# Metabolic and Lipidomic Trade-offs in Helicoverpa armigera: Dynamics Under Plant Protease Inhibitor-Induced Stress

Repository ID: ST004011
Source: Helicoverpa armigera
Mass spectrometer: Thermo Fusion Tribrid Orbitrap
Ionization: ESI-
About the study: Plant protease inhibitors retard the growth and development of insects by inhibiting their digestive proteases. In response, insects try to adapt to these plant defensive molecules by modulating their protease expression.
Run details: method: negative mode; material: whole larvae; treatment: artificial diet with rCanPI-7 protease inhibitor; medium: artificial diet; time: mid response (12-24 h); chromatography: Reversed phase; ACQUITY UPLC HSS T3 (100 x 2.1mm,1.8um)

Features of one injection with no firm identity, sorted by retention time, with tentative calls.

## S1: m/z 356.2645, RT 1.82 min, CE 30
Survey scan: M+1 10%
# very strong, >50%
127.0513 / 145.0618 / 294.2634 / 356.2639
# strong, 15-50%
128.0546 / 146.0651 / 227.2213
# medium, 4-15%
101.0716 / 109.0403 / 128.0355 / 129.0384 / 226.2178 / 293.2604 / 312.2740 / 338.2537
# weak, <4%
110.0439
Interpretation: Composition C19H35N2O4-; not identified further. The selected precursor is its M+1 isotope peak.

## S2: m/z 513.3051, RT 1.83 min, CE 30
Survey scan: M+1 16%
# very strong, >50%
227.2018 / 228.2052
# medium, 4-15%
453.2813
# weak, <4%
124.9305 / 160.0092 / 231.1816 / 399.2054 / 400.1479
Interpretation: Best ion formula, uncertain: C23H47NO9P-. The selected precursor is its M+1 isotope peak.

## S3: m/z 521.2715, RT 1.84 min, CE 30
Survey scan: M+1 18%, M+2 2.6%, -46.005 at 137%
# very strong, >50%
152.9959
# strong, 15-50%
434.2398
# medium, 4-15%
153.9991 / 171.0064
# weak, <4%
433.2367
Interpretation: Composition C24H43NO9P-; not identified further. Class: Glycerophospholipids. The selected precursor is its M+1 isotope peak.

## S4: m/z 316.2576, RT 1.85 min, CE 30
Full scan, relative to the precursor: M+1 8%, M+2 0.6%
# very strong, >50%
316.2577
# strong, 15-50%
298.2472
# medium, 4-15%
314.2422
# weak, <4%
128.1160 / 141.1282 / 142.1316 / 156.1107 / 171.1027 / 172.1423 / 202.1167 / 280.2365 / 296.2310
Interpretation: Composition C18H35O4-; not identified further. The selected precursor is its M+1 isotope peak.

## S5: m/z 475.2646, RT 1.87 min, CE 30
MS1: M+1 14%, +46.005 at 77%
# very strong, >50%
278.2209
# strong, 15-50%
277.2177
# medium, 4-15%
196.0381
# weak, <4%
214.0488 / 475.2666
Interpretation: Composition C23H41NO7P-; not identified further. The selected precursor is its M+1 isotope peak.

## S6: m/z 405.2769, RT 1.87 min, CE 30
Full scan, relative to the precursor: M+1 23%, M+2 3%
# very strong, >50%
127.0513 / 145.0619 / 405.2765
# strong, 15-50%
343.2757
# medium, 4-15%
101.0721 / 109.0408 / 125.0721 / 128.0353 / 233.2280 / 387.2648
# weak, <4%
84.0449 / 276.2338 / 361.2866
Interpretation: Probably FA 18:3 amide of glutamine, C23H38N2O4, as [M-H]-.
Peak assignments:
  101.0721: C4H9N2O-
  109.0408: C5H5N2O-
  125.0721: C6H9N2O-
  127.0513: C5H7N2O2-
  128.0353: C5H6NO3-
  145.0619: C5H9N2O3-
  233.2280: C17H29-
  343.2757: C22H35N2O- (CH2O3 lost)
  387.2648: C23H35N2O3- (H2O lost)
  405.2765: C23H37N2O4- (precursor)

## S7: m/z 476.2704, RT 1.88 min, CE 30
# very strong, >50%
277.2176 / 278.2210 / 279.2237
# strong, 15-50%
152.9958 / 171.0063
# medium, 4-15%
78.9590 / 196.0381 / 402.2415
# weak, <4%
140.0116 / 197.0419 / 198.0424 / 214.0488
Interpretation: Probably LPE 18:3, C23H42NO7P, as [M-H]-. The selected precursor is its M+2 isotope peak. The spectrum may be mixed.

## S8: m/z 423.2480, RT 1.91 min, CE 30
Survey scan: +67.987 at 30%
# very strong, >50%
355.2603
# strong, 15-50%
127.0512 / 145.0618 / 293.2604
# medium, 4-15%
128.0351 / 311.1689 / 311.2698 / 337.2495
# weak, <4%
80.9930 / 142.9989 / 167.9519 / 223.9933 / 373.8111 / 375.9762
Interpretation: [M-H+HCOONa]- of C19H36N2O4; probably Gln-C14:0, CCCCCCCCCCCCCC(=O)NC(CCC(N)=O)C(=O)O or a near isomer. Class: Carboxylic acids and derivatives. Another ion of the same compound would help confirm this.
Peak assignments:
  127.0512: C5H7N2O2-
  128.0351: C5H6NO3-
  145.0618: C5H9N2O3-
  293.2604: C18H33N2O-
  311.2698: C18H35N2O2-
  337.2495: C19H33N2O3- (CH3NaO3 lost)
  355.2603: C19H35N2O4- (CHNaO2 lost)

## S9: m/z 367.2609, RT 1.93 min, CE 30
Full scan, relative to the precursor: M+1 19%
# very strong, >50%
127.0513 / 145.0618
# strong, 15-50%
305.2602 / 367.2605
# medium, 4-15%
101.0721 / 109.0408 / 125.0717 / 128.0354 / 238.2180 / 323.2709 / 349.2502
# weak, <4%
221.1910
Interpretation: Tentatively the lipid FA 15:1 amide of glutamine (C20H36N2O4, [M-H]-).
Peak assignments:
  101.0721: C4H9N2O-
  109.0408: C5H5N2O-
  125.0717: C6H9N2O-
  127.0513: C5H7N2O2-
  128.0354: C5H6NO3-
  145.0618: C5H9N2O3-
  238.2180: C15H28NO-
  305.2602: C19H33N2O- (CH2O3 lost)
  323.2709: C19H35N2O2- (CO2 lost)
  349.2502: C20H33N2O3- (H2O lost)
  367.2605: C20H35N2O4- (precursor)

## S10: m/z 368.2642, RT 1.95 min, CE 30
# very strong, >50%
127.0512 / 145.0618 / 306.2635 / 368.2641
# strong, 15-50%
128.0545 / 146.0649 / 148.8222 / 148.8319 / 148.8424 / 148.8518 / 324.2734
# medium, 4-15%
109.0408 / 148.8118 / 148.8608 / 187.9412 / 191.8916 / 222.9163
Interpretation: Composition C20H35N2O4-; not identified further. The selected precursor is its M+1 isotope peak.

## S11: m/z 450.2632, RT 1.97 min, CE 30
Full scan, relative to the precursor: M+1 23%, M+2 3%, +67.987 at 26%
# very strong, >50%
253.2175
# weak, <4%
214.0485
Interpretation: Tentatively the lipid LPE 16:1 (C21H42NO7P, [M-H]-).
Peak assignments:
  253.2175: C16H29O2-

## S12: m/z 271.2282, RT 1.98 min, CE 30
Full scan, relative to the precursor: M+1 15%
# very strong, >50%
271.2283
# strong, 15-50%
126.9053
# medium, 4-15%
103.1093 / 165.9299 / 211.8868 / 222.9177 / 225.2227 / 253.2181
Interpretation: Composition C16H31O3-; not identified further.

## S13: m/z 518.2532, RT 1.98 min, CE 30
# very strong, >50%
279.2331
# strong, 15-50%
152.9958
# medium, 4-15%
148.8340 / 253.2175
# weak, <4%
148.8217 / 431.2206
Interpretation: Probably LPS 18:3, C24H42NO9P, as [M-H]-. A better scan would help confirm this. The spectrum may be mixed.
Peak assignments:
  152.9958: C3H6O5P-
  253.2175: C16H29O2-
  279.2331: C18H31O2-

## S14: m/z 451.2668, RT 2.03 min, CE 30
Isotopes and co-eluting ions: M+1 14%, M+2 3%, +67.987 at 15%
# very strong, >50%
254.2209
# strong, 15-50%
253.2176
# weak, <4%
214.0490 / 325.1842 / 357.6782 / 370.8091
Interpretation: Composition C21H41NO7P-; not identified further. The selected precursor is its M+1 isotope peak.

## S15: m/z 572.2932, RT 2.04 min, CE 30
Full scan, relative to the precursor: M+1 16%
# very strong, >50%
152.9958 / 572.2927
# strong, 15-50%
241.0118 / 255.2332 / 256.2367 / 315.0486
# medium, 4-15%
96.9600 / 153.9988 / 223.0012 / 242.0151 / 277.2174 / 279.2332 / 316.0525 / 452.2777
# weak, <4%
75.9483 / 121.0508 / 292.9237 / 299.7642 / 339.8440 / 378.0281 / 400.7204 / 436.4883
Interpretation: Composition C25H48O12P-; not identified further. Class: Glycerophospholipids. The selected precursor is its M+1 isotope peak.

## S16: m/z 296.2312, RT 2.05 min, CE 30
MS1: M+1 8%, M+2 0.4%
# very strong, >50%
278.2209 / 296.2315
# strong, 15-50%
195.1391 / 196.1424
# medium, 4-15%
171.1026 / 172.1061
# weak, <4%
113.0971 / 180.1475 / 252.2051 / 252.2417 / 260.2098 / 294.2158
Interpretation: Composition C18H31O3-; not identified further. The selected precursor is its M+1 isotope peak.

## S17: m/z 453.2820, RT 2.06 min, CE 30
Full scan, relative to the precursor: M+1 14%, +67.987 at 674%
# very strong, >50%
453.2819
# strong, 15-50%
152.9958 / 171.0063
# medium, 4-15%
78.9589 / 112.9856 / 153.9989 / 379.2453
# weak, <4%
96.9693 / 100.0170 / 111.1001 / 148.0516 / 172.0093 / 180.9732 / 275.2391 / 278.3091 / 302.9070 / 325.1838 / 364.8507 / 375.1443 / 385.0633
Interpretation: Composition C21H43NO7P-; not identified further. Class: Glycerophospholipids. The selected precursor is its M+1 isotope peak.

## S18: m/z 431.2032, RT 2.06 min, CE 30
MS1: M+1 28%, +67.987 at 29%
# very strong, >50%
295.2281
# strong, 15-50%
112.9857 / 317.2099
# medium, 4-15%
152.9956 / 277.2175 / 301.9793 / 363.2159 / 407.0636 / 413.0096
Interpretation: Probably not a sample metabolite as such: magnesium adduct ion, MgC15H36N2O8Cl-.

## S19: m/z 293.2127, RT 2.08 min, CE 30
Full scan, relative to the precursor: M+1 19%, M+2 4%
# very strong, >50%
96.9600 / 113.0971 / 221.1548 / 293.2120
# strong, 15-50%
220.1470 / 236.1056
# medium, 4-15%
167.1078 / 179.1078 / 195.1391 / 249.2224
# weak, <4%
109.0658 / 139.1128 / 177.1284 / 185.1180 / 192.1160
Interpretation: Composition C18H29O3-; not identified further. Class: Fatty Acyls.
Peak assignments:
  113.0971: C7H13O-
  139.1128: C9H15O-
  167.1078: C10H15O2-
  177.1284: C12H17O-
  179.1078: C11H15O2-
  195.1391: C12H19O2- (C6H10O lost)
  220.1470: C14H20O2-•
  221.1548: C14H21O2- (C4H8O lost)
  249.2224: C17H29O- (CO2 lost)
  293.2120: C18H29O3- (precursor)
